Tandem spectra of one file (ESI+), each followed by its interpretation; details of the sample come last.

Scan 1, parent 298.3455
112.122:2 119.055:2 123.088:3 156.175:2[C10H22N+] 158.192:14[C10H24N+] 184.212:2 186.190:3 186.222:13[C12H28N+] 187.224:2 187.890:1 188.235:2 219.057:2 235.888:2 298.348:100[precursor]
Assignment: Tentative composition C20H44N+. This scan alone may not settle the call. tR 6.3 min.

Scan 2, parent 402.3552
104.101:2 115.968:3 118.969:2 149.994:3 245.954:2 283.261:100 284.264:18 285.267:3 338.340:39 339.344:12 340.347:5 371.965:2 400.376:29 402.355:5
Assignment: Composition C23H48NO4+; not identified further. This scan alone may not settle the call. tR 6.3 min.

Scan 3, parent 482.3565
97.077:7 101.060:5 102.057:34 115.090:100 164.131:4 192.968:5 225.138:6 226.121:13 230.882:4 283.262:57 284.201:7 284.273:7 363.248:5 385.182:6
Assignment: Tentative composition C26H48N3O5+. This scan alone may not settle the call. Some main peaks are unassigned, so the spectrum may be mixed. tR 6.4 min.

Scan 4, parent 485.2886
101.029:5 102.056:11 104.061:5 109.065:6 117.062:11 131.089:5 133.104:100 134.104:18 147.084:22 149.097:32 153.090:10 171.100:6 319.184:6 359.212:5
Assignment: Tentative composition C29H41O6+. This scan alone may not settle the call. Some main peaks are unassigned, so the spectrum may be mixed. tR 6.6 min.

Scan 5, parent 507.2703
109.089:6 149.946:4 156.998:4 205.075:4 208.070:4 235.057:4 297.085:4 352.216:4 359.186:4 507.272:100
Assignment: Tentative composition C29H40NaO6+. This ion alone may not settle the call. tR 6.6 min.

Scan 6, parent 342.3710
106.048:3 111.084:2 117.058:1 156.182:3 172.168:2 174.185:14[C10H24NO+] 184.206:3[C12H26N+] 202.218:3[C12H28NO+] 212.237:4[C14H30N+] 229.117:2 230.249:12[C14H32NO+] 298.348:2[C20H44N+ (loss of C2H4O)] 324.360:5 342.371:100[precursor]
Assignment: Tentative composition C22H48NO+. This scan alone may not settle the call. tR 6.6 min.

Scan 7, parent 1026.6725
227.175:39[C12H23N2O2+] 245.184:14 326.241:20[C12H32N5O5+] 342.226:61 343.225:25 441.269:41 455.308:100 456.309:36 459.280:14 568.396:61 569.396:26 667.456:26 685.454:45 686.454:18
Assignment: [M+H]+ of C51H91N7O14; a weak lead is CC(C)CCCCCCCC(O)CC(=O)NC(CCC(=O)O)C(=O)NC(CC(C)C)C(=O)NC(CC(C)C)C(=O)NC(C(=O)NC(CC(=O)O)C(=O)NC(CC(C)C)C(=O)NC(CC(C)C)C(=O)O)C(C)C or something close to it. Likely class: Carboxylic acids and derivatives. tR 6.7 min.
Ranked candidates for C51H91N7O14 [M+H]+: CC(C)CCCCCCCC(O)CC(=O)NC(CCC(=O)O)C(=O)NC(CC(C)C)C(=O)NC(CC(C)C)C(=O)NC(C(=O)NC(CC(=O)O)C(=O)NC(CC(C)C)C(=O)NC(CC(C)C)C(=O)O)C(C)C (31%) | none of these (69%)

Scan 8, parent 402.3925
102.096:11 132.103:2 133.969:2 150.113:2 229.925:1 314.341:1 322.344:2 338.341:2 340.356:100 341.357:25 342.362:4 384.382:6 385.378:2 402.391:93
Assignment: Candidate ion formulas, none certain: C24H52NO3+ (46% of fragment height). Top candidate: [M+H]+ of C24H51NO3. If C24H52NO3+: main product ions: 384.382 C24H50NO2+, 340.356 C22H46NO+. tR 6.7 min.

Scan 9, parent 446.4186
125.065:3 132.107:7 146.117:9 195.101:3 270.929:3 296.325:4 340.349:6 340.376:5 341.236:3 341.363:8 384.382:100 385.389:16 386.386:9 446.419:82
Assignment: Candidate ion formulas, none certain: C26H56NO4+ (38% of fragment height). tR 6.7 min.

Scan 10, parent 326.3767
95.094:1 115.077:1 161.093:1 165.092:1 184.206:3[C12H26N+] 185.209:1 186.221:33[C12H28N+] 187.230:5 227.249:1 240.116:1 266.151:1 268.204:1 326.377:100[precursor]
Assignment: [M]+ of C22H48N; a weak lead is Didecyl-dimethylammonium, CCCCCCCCCC[N+](C)(C)CCCCCCCCCC or something close to it. Likely class: Organonitrogen compounds. This scan alone may not settle the call. tR 6.8 min.
Ranked candidates for C22H48N [M]+: Didecyl-dimethylammonium, CCCCCCCCCC[N+](C)(C)CCCCCCCCCC (52%) | none of these (48%)

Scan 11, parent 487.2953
133.103:5 263.045:70 264.052:7 265.050:2 319.107:98[C17H20O4P+] 320.111:20 360.128:2 375.170:100[C21H28O4P+] 376.170:18 377.178:3 393.178:4 394.191:3 431.233:7[C25H36O4P+ (loss of C4H8)] 432.233:2
Assignment: [M+H]+ of C29H43O4P; best candidate, uncertain: CC(C)(C)c1cc2c(c(C(C)(C)C)c1)OP(=O)(O)Oc1c(cc(C(C)(C)C)cc1C(C)(C)C)C2. Likely class: Organic phosphoric acids and derivatives. tR 6.9 min.
Ranked candidates for C29H43O4P [M+H]+: CC(C)(C)c1cc2c(c(C(C)(C)C)c1)OP(=O)(O)Oc1c(cc(C(C)(C)C)cc1C(C)(C)C)C2 (58%) | none of these (42%)

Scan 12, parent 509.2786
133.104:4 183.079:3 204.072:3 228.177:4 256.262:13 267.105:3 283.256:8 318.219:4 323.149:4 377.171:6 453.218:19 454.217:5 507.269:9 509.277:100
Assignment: Tentative composition C29H43NaO4P+. This ion alone may not settle the call. tR 6.9 min.

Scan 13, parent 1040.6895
199.180:22 227.175:35[C12H23N2O2+] 229.119:22 245.183:16 328.179:20 356.242:82 441.271:43 469.325:100 470.328:33 554.349:13 582.417:50 681.476:24 685.453:39 686.462:23
Assignment: [M+H]+ of C52H93N7O14; a weak lead is CC(C)CCCCCCCCC(O)CC(=O)NC(CCC(=O)O)C(=O)NC(CC(C)C)C(=O)NC(CC(C)C)C(=O)NC(C(=O)NC(CC(=O)O)C(=O)NC(CC(C)C)C(=O)NC(CC(C)C)C(=O)O)C(C)C or something close to it. Likely class: Carboxylic acids and derivatives. tR 6.9 min.
Ranked candidates for C52H93N7O14 [M+H]+: CC(C)CCCCCCCCC(O)CC(=O)NC(CCC(=O)O)C(=O)NC(CC(C)C)C(=O)NC(CC(C)C)C(=O)NC(C(=O)NC(CC(=O)O)C(=O)NC(CC(C)C)C(=O)NC(CC(C)C)C(=O)O)C(C)C (10%) | Gageostatin A, CCC(C)CCCCCCCC(O)CC(=O)NC(CCC(=O)O)C(=O)NC(CC(C)C)C(=O)NC(CC(C)C)C(=O)NC(C(=O)NC(CC(=O)O)C(=O)NC(CC(C)C)C(=O)NC(CC(C)C)C(=O)O)C(C)C (8%) | CCCCCCCCCCCC(O)CC(=O)NC(CCC(=O)O)C(=O)NC(CC(C)C)C(=O)NC(CC(C)C)C(=O)NC(C(=O)NC(CC(=O)O)C(=O)NC(CC(C)C)C(=O)NC(CC(C)C)C(=O)O)C(C)C (7%) | none of these (75%)

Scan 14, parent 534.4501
102.092:1 219.174:62[C15H23O+] 220.177:10 256.262:100[C16H34NO+] 257.264:18 258.269:2 274.274:5[C16H36NO2+] 311.291:1 478.381:1 531.386:15 532.385:7 534.451:34[precursor]
Assignment: Tentative composition C33H60NO4+. tR 7.0 min.
Ranked candidates for C33H59NO4 [M+H]+: CCCCCCCCCCCCN(CCO)CCOC(=O)CCc1cc(C(C)(C)C)c(O)c(C(C)(C)C)c1 (in silico) (13%) | none of these (87%)

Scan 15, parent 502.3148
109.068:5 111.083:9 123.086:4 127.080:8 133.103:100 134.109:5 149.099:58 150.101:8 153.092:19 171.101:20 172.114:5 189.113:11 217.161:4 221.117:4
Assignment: Tentative composition C29H44NO6+. This ion alone may not settle the call. Some main peaks are unassigned, so the spectrum may be mixed. tR 7.0 min.

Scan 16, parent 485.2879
103.040:3 105.075:8 109.072:5 127.077:5[C7H11O2+] 129.091:3 133.103:100[C10H13+] 134.107:11 147.082:5[C10H11O+] 149.099:28 150.107:4 153.094:7 154.095:3 171.103:9[C9H15O3+] 189.114:5[C9H17O4+]
Assignment: [M+H]+ of C29H40O6, probably CCCc1ccc(C2OC(C(O)CO)C3OC(c4ccc(CCC)cc4)OC(CCC)C3O2)cc1. Likely class: Benzene and substituted derivatives. tR 7.1 min.
Ranked candidates for C29H40O6 [M+H]+: CCCc1ccc(C2OC(C(O)CO)C3OC(c4ccc(CCC)cc4)OC(CCC)C3O2)cc1 (71%) | none of these (29%)

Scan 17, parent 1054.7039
199.176:17 227.175:37[C12H23N2O2+] 245.187:19[C12H25N2O3+] 328.181:20 370.258:100 371.258:17 441.274:61 483.342:93 484.350:29 596.425:64 597.430:23 685.455:53 686.449:23 695.490:16
Assignment: [M+H]+ of C53H95N7O14; a weak lead is CCC(C)CCCCCCCCC(O)CC(=O)NC(CCC(=O)O)C(=O)NC(CC(C)C)C(=O)NC(CC(C)C)C(=O)NC(C(=O)NC(CC(=O)O)C(=O)NC(CC(C)C)C(=O)NC(CC(C)C)C(=O)O)C(C)C or something close to it. Likely class: Carboxylic acids and derivatives. tR 7.1 min.
Ranked candidates for C53H95N7O14 [M+H]+: Gageostatin B, CCC(C)CC(C)CCCCCC(O)CC(=O)NC(CCC(=O)O)C(=O)NC(CC(C)C)C(=O)NC(CC(C)C)C(=O)NC(C(=O)NC(CC(=O)O)C(=O)NC(CC(C)C)C(=O)NC(CC(C)C)C(=O)O)C(C)C (10%) | CCC(C)CCCCCCCCC(O)CC(=O)NC(CCC(=O)O)C(=O)NC(CC(C)C)C(=O)NC(CC(C)C)C(=O)NC(C(=O)NC(CC(=O)O)C(=O)NC(CC(C)C)C(=O)NC(CC(C)C)C(=O)O)C(C)C (9%) | CC(C)CCCCCCCCCC(O)CC(=O)NC(CCC(=O)O)C(=O)NC(CC(C)C)C(=O)NC(CC(C)C)C(=O)NC(C(=O)NC(CC(=O)O)C(=O)NC(CC(C)C)C(=O)NC(CC(C)C)C(=O)O)C(C)C (8%) | none of these (73%)

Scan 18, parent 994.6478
227.176:38[C12H23N2O2+] 229.118:20 310.201:35 328.191:27 342.198:28 423.284:34 441.280:62 536.369:22 554.374:42 653.444:17 669.411:17 685.450:100 686.453:32 994.651:62[precursor]
Assignment: [M+H]+ of C50H87N7O13; a weak lead is Lipopeptide NO, CC(C)CCCCCCC1CC(=O)NC(CCC(=O)O)C(=O)NC(CC(C)C)C(=O)NC(CC(C)C)C(=O)NC(C(C)C)C(=O)NC(CC(=O)O)C(=O)NC(CC(C)C)C(=O)NC(CC(C)C)C(=O)O1 or something close to it. Likely class: Peptidomimetics. tR 7.1 min.
Ranked candidates for C50H87N7O13 [M+H]+: Lipopeptide NO, CC(C)CCCCCCC1CC(=O)NC(CCC(=O)O)C(=O)NC(CC(C)C)C(=O)NC(CC(C)C)C(=O)NC(C(C)C)C(=O)NC(CC(=O)O)C(=O)NC(CC(C)C)C(=O)NC(CC(C)C)C(=O)O1 (7%) | CCCCCCCCCC1CC(=O)NC(CCC(=O)O)C(=O)NC(CC(C)C)C(=O)NC(CC(C)C)C(=O)NC(C(C)C)C(=O)NC(CC(=O)O)C(=O)NC(CC(C)C)C(=O)NC(CC(C)C)C(=O)O1 (3%) | none of these (90%)

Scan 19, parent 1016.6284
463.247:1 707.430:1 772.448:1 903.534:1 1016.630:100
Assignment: [M+Na]+ of C50H87N7O13; a weak lead is Lipopeptide NO, CC(C)CCCCCCC1CC(=O)NC(CCC(=O)O)C(=O)NC(CC(C)C)C(=O)NC(CC(C)C)C(=O)NC(C(C)C)C(=O)NC(CC(=O)O)C(=O)NC(CC(C)C)C(=O)NC(CC(C)C)C(=O)O1 or something close to it. Likely class: Peptidomimetics. This ion alone may not settle the call. tR 7.2 min.

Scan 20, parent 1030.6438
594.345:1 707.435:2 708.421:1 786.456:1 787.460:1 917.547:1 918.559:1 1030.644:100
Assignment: Ion C51H89N7NaO13+, likely [M+Na]+ of C51H89N7O13; structure open. tR 7.4 min.
Ranked candidates for C51H89N7O13 [M+Na]+: CCC(C)C1NC(=O)C(CC(C)C)NC(=O)C(CC(=O)O)NC(=O)C(C(C)C)NC(=O)C(CC(C)C)NC(=O)C(CC(C)C)NC(=O)C(CCC(=O)O)NC(=O)CC(CCCCCCCC(C)C)OC1=O (13%) | Surfactin A, CC(C)CCCCCCCC1CC(=O)NC(CCC(=O)O)C(=O)NC(CC(C)C)C(=O)NC(CC(C)C)C(=O)NC(C(C)C)C(=O)NC(CC(=O)O)C(=O)NC(CC(C)C)C(=O)NC(CC(C)C)C(=O)O1 (11%) | CCC(C)CCCCCCC1CC(=O)NC(CCC(=O)O)C(=O)NC(CC(C)C)C(=O)NC(CC(C)C)C(=O)NC(C(C)C)C(=O)NC(CC(=O)O)C(=O)NC(CC(C)C)C(=O)NC(CC(C)C)C(=O)O1 (7%) | CCC(C)CCCCCCC1CC(=O)NC(CCC(=O)O)C(=O)NC(CC(C)C)C(=O)NC(CC(C)C)C(=O)NC(C(C)C)C(=O)NC(CC(=O)O)C(=O)NC(CC(C)C)C(=O)NC(C(C)CC)C(=O)O1 (6%) | none of these (63%)

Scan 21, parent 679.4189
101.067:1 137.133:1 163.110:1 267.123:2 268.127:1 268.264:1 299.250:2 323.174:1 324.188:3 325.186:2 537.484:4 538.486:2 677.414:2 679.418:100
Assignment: Tentative composition C39H60NaO8+. This ion alone may not settle the call. tR 7.4 min.

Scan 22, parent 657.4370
107.055:7 149.062:16 161.083:7 163.112:17[C11H15O+] 219.175:18[C15H23O+] 259.171:6[C17H23O2+] 267.122:100[C14H19O5+] 268.125:20 323.184:95[C18H27O5+] 324.192:14 415.171:26 433.181:6 471.238:14[C27H35O7+] 527.294:16
Assignment: [M+H]+ of C39H60O8; best candidate, uncertain: CC(C)(C)c1cc(CCC(=O)OCC(CO)(CO)COC(=O)CCc2cc(C(C)(C)C)c(O)c(C(C)(C)C)c2)cc(C(C)(C)C)c1O. Likely class: Benzene and substituted derivatives. tR 7.5 min.
Ranked candidates for C39H60O8 [M+H]+: CC(C)(C)c1cc(CCC(=O)OCC(CO)(CO)COC(=O)CCc2cc(C(C)(C)C)c(O)c(C(C)(C)C)c2)cc(C(C)(C)C)c1O (64%) | CC(C)(C)c1cc(CCC(=O)OCC(C)(COC(=O)CCc2cc(C(C)(C)C)c(O)c(C(C)(C)C)c2)C(O)O)cc(C(C)(C)C)c1O (7%) | none of these (29%)

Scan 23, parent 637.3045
147.118:14[C11H15+] 239.048:21 295.105:6[C8H25O7P2+] 337.021:83 393.084:62 394.086:9 469.117:13[C21H27O8P2+] 470.110:6 525.179:51[C25H35O8P2+] 526.187:18 581.243:100[C29H43O8P2+ (loss of C4H8)] 582.245:38 583.249:8 637.305:19[precursor]
Assignment: Tentative composition C33H51O8P2+. tR 7.6 min.
Ranked candidates for C33H50O8P2 [M+H]+: CC(C)(C)c1ccc(OP2(=O)OCC3(CO2)COP(=O)(Oc2ccc(C(C)(C)C)cc2C(C)(C)C)OC3)c(C(C)(C)C)c1 (47%) | none of these (53%)

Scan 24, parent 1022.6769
199.181:47[C11H23N2O+] 227.174:90 229.118:37 245.185:54 324.214:42 338.230:34 342.202:79 437.295:32 455.293:100 568.388:56 685.447:62 699.469:91 700.473:47 1022.678:84[precursor]
Assignment: [M+H]+ of C52H91N7O13; a weak lead is [Leu4]Surfactin, CC(C)CCCCCCCC1CC(=O)NC(CCC(=O)O)C(=O)NC(CC(C)C)C(=O)NC(CC(C)C)C(=O)NC(CC(C)C)C(=O)NC(CC(=O)O)C(=O)NC(CC(C)C)C(=O)NC(CC(C)C)C(=O)O1 or something close to it. Likely class: Peptidomimetics. tR 7.6 min.

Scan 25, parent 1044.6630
229.124:1[C15H17O2+] 393.056:1 523.463:1 551.525:1 568.393:1 686.443:1 707.419:2 800.477:2 862.467:1 931.579:1 947.641:1 1030.625:1 1031.648:1 1044.662:100[precursor]
Assignment: Likely Surfactin B, CC(C)CCCCCCCCC1CC(=O)NC(CCC(=O)O)C(=O)NC(CC(C)C)C(=O)NC(CC(C)C)C(=O)NC(C(C)C)C(=O)NC(CC(=O)O)C(=O)NC(CC(C)C)C(=O)NC(CC(C)C)C(=O)O1 or a close isomer (C52H91N7O13, [M+Na]+). Likely class: Peptidomimetics. This scan alone may not settle the call. tR 7.6 min.
Ranked candidates for C52H91N7O13 [M+Na]+: Surfactin B, CC(C)CCCCCCCCC1CC(=O)NC(CCC(=O)O)C(=O)NC(CC(C)C)C(=O)NC(CC(C)C)C(=O)NC(C(C)C)C(=O)NC(CC(=O)O)C(=O)NC(CC(C)C)C(=O)NC(CC(C)C)C(=O)O1 (22%) | Surfactin, CCCCCCCCCCCC1CC(=O)NC(CCC(=O)O)C(=O)NC(CC(C)C)C(=O)NC(CC(C)C)C(=O)NC(C(C)C)C(=O)NC(CC(=O)O)C(=O)NC(CC(C)C)C(=O)NC(CC(C)C)C(=O)O1 (8%) | [Leu4]Surfactin, CC(C)CCCCCCCC1CC(=O)NC(CCC(=O)O)C(=O)NC(CC(C)C)C(=O)NC(CC(C)C)C(=O)NC(CC(C)C)C(=O)NC(CC(=O)O)C(=O)NC(CC(C)C)C(=O)NC(CC(C)C)C(=O)O1 (4%) | none of these (66%)

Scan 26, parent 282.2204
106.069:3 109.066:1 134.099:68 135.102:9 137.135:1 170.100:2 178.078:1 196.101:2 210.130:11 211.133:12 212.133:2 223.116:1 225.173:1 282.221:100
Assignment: Composition C20H28N+; not identified further. This scan alone may not settle the call. tR 7.6 min.

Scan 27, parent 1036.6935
199.180:46[C11H23N2O+] 227.176:77[C12H23N2O2+] 229.118:36[C10H17N2O4+] 245.186:30[C12H25N2O3+] 338.231:43 342.201:88 451.317:34 455.284:100 469.328:57 582.411:55 685.450:43 699.466:95 700.468:31 1036.698:83[precursor]
Assignment: Ion C53H94N7O13+, likely [M+H]+ of C53H93N7O13; structure open. Likely class: Peptidomimetics. tR 7.8 min.

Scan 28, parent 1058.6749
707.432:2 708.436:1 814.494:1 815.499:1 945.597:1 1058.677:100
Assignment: [M+Na]+ of C53H93N7O13; a weak lead is CCCCCCCCCCCCCC1CC(=O)NC(CCC(=O)O)C(=O)NC(C(C)C)C(=O)NC(CC(C)C)C(=O)NC(C(C)C)C(=O)NC(CC(=O)O)C(=O)NC(CC(C)C)C(=O)NC(CC(C)C)C(=O)O1 or something close to it. Likely class: Peptidomimetics. tR 7.8 min.

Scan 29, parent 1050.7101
199.181:24[C11H23N2O+] 227.175:44[C12H23N2O2+] 328.185:32 342.201:24 366.262:34 384.273:29 441.270:64 479.346:32 497.359:42 554.355:21 610.444:33 685.449:100 686.452:43 1050.712:59[precursor]
Assignment: Ion C54H96N7O13+, likely [M+H]+ of C54H95N7O13; structure open. This scan alone may not settle the call. tR 8.0 min.

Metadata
Source: Bacillus subtilis
Mass spectrometer: maXis
Sample metadata: genotype: morphotype S; strain: EA-CB0015
Title: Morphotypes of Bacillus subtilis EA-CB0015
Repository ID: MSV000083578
